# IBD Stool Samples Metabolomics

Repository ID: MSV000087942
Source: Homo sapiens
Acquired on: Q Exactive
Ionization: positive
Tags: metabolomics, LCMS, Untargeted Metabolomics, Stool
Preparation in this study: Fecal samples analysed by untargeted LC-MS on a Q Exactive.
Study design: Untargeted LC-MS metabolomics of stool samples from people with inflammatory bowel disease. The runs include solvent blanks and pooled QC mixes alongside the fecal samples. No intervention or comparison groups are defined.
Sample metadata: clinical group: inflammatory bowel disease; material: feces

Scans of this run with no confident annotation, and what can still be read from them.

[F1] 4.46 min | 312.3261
81.0701[0.109] C6H9+
85.1014[0.138] C6H13+
91.8885[0.139]
95.0857[0.197] C7H11+
113.0964[0.140] C7H13O+
121.1016[0.139] C9H13+
147.1172[0.101]
277.2162[0.208]
295.2271[0.185]
312.3264[1.000] C20H42NO+ (precursor)
Call: Best ion formula, uncertain: C20H42NO+. The call may need more than this one scan. Confidence 0.60.

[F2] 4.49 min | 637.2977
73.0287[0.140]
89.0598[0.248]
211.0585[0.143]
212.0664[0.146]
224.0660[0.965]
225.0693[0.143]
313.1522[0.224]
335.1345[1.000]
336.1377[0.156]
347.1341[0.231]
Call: Fragments with one fitting formula: 89.0598 C4H9O2+, 73.0287 C3H5O2+. Commonly read as 89.0598 (polyethylene glycol unit), though other structures fit.

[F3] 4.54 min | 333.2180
86.0966[0.091] C5H12N+
135.0444[0.169] C8H7O2+
288.1596[1.000] C17H22NO3+ loss of C2H7N
289.1629[0.213]
Call: Best ion formula, uncertain: C19H29N2O3+. Confidence 0.73.

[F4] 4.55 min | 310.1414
57.0705[0.019] C4H9+
79.0543[0.013] C6H7+
90.9767[0.013]
91.8899[0.020]
95.0856[0.018] C7H11+
111.0442[0.018] C6H7O2+
209.1175[0.162] C12H17O3+
237.1122[0.112] C14H16NNaO+•
255.1227[0.026] C14H18NNaO2+•
310.1416[1.000] C17H21NNaO3+ (precursor)
Call: Likely Piperanine, O=C(C=CCCc1ccc2c(c1)OCO2)N1CCCCC1 (C17H21NO3, [M+Na]+). Likely class: Benzodioxoles. This ion alone may not settle the call. Confidence 0.80.

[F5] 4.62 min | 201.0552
115.0545[0.330] C9H7+ loss of C3H2O3
128.1437[0.158]
131.9746[0.062]
143.0495[0.330] C10H7O+ loss of C2H2O2
149.9850[0.038]
159.0443[0.054] C10H7O2+ loss of C2H2O
171.0444[0.239] C11H7O2+ loss of CH2O
172.0757[0.071]
173.0602[0.057] C11H9O2+ loss of CO
201.0553[1.000] C12H9O3+ (precursor)
Call: Likely Piperic Acid, O=C(O)C=CC=Cc1ccc2c(c1)OCO2 (C12H10O4, [M+H-H2O]+). Confidence 0.71.
Structure candidates, most likely first: Piperic Acid, O=C(O)C=CC=Cc1ccc2c(c1)OCO2 as [M+H-H2O]+ 71%; 4-(1,3-benzodioxol-5-ylmethylidene)cyclobut-2-en-1-one, O=C1C=CC1=Cc1ccc2c(c1)OCO2 as [M+H]+ 4%; not listed 25%

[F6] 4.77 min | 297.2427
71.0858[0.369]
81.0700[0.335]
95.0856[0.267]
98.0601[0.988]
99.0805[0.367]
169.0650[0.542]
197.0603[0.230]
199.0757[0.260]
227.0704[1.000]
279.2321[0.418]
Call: Composition C18H33O3+; not identified further.

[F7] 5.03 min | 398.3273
57.0704[0.107] C4H9+
60.0813[0.188] C3H10N+
71.0859[0.157] C5H11+
74.0967[0.115] C4H12N+
85.0286[1.000] C4H5O2+
85.1014[0.074] C6H13+
129.0550[0.129] C6H9O3+
147.0655[0.108] C6H11O4+
362.2668[0.189]
398.3278[0.400] C23H44NO4+ (precursor)
Call: Best ion formula, uncertain: C23H44NO4+. Confidence 0.82.

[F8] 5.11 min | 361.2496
86.0966[0.628] C5H12N+
90.9767[0.203]
112.0758[0.094] C6H10NO+
135.0444[0.494] C8H7O2+
158.9643[0.106]
194.1546[0.073] C12H20NO+
213.0912[0.073]
231.1019[0.090] C14H15O3+
316.1910[1.000] C19H26NO3+ loss of C2H7N
317.1942[0.253]
Call: Likely formula C21H32N2O3 ([M+H]+, ion C21H33N2O3+). Likely class: Benzodioxoles. This scan alone may not settle the call. Confidence 0.70.

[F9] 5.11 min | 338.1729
62.0605[0.055] C2H8NO+
67.0546[0.026] C5H7+
80.9483[0.023]
81.0701[0.032] C6H9+
85.1013[0.032] C6H13+
89.0598[0.061]
123.1174[0.025] C9H15+
133.0861[0.023]
195.1240[0.026]
338.1729[1.000] C19H25NNaO3+ (precursor)
Call: Likely piperettine, O=C(CCCCC=Cc1ccc2c(c1)OCO2)N1CCCCC1 (C19H25NO3, [M+Na]+). This ion alone may not settle the call. Confidence 0.74.

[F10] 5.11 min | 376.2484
90.9767[0.133]
267.1743[0.264] C19H23O+
285.1850[1.000] C19H25O2+ loss of C3H9NO2
286.1885[0.140]
303.1958[0.124] C19H27O3+ loss of C3H7NO
313.1789[0.102]
331.1904[0.895] C20H27O4+ loss of C2H7N
332.1938[0.279]
334.1413[0.222]
335.1458[0.151]
Call: Likely formula C22H30O4 ([M+NH4]+, ion C22H34NO4+). Confidence 0.83.

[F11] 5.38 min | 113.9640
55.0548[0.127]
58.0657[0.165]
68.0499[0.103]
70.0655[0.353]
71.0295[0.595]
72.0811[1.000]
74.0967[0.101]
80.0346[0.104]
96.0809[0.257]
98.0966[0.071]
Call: Not annotated.

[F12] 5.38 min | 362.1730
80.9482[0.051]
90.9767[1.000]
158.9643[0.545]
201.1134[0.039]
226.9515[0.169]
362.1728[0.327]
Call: Composition C21H25NNaO3+; not identified further. This ion alone may not settle the call. Much of the strong signal is not assigned to this ion.

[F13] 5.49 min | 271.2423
81.0701[0.360] C6H9+
85.1014[0.253] C6H13+
90.9767[0.690]
95.0856[0.484] C7H11+
107.0856[0.279] C8H11+
109.1014[0.353] C8H13+
121.1015[0.247] C9H13+
161.1326[0.262] C12H17+
163.1483[0.236] C12H19+
271.2421[1.000] C20H31+ (precursor)
Call: Composition C20H31+; not identified further. Confidence 1.00.

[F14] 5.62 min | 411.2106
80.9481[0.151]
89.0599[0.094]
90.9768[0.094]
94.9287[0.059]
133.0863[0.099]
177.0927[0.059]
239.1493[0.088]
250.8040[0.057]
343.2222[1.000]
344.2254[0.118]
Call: Fragments with one fitting formula: 133.0863 C6H13O3+, 89.0599 C4H9O2+.

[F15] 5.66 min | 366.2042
59.0495[0.044] C3H7O+
80.9481[0.057]
86.0965[0.053] C5H12N+
89.0598[0.102]
90.9768[0.090]
91.8879[0.045]
91.8903[0.045]
133.0863[0.058]
195.1234[0.088]
366.2042[1.000] C21H29NNaO3+ (precursor)
Call: [M+Na]+ of C21H29NO3; best candidate, uncertain: Piperolein B, O=C(CCCCCCC=Cc1ccc2c(c1)OCO2)N1CCCCC1. This ion alone may not settle the call. Confidence 0.54.

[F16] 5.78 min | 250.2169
81.0338[0.042] C5H5O+
81.0702[0.080] C6H9+
91.8897[0.053]
95.0492[0.052] C6H7O+
95.0857[0.056] C7H11+
98.0602[0.096] C5H8NO+
109.1014[0.050] C8H13+
121.1015[0.046] C9H13+
133.1015[0.047] C10H13+
250.2168[1.000] C16H28NO+ (precursor)
Call: Likely formula C16H27NO ([M+H]+, ion C16H28NO+). Confidence 0.77.

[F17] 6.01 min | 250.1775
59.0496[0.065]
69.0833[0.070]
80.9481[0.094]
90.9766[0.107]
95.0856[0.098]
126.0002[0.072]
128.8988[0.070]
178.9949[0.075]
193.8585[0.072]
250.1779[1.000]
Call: Composition C13H25NNaO2+; not identified further. This ion alone may not settle the call.

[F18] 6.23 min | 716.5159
57.0704[0.277] C4H9+
71.0859[0.247] C5H11+
85.1013[0.145] C6H13+
87.0442[0.208] C4H7O2+
89.0598[0.427] C4H9O2+
103.0391[1.000] C4H7O3+
103.0754[0.162] C5H11O2+
133.0864[0.284] C6H13O3+
147.0655[0.090] C6H11O4+
177.1124[0.091] C8H17O4+
Call: [M+NH4]+ of C35H70O13; a weak lead is CCCCCCCCCCCCCOCCOCCOCCOCCOCCOCCOCCOCCOCCOCCOCC(=O)O or something close to it. Confidence 0.56.
Structure candidates for C35H70O13 [M+NH4]+, most likely first: CCCCCCCCCCCCCOCCOCCOCCOCCOCCOCCOCCOCCOCCOCCOCC(=O)O 56%; not listed 44%

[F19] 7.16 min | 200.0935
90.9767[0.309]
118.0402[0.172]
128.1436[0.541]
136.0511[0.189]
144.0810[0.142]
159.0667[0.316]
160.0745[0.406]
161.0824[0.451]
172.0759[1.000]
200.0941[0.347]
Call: Best ion formula, uncertain: C10H10N5+. The call may need more than this one scan.

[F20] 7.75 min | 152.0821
95.0605[0.342] C5H7N2+ loss of C2H3NO
97.0762[0.275] C5H9N2+ loss of C2HNO
109.0763[0.264] C6H9N2+ loss of HNCO
110.0715[0.812] C5H8N3+ loss of C2H2O
111.0793[0.847]
111.0919[0.380]
112.0871[1.000]
122.0715[0.557] C6H8N3+ loss of CH2O
136.0874[0.473]
152.0821[0.303] C7H10N3O+ (precursor)
Call: Likely formula C7H9N3O ([M+H]+, ion C7H10N3O+). Confidence 0.80.

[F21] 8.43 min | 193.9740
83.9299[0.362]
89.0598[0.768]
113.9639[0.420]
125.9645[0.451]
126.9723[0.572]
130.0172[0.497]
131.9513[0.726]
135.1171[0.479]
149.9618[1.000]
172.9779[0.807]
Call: Reads as inorganic or metal-containing ion. Confidence 0.80.

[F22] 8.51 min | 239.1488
73.0287[0.300] C3H5O2+
84.9598[0.226]
89.0597[1.000] C4H9O2+
90.9768[0.157]
133.0863[0.511] C6H13O3+
146.0604[0.200]
147.0681[0.193]
195.1234[0.265] C8H19O5+ loss of C2H4O
216.9509[0.155]
234.9610[0.206]
Call: [M+H]+ of C10H22O6; probably pentaethylene glycol, OCCOCCOCCOCCOCCO or a near isomer. Confidence 0.86.
Structure candidates for C10H22O6 [M+H]+, most likely first: pentaethylene glycol, OCCOCCOCCOCCOCCO 43%; not listed 57%

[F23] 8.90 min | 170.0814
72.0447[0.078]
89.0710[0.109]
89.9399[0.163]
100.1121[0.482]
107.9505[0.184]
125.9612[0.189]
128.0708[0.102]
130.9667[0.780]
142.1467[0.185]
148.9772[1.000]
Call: Best ion formula, uncertain: C8H12NO3+. This ion alone may not settle the call. Much of the strong signal is not assigned to this ion.
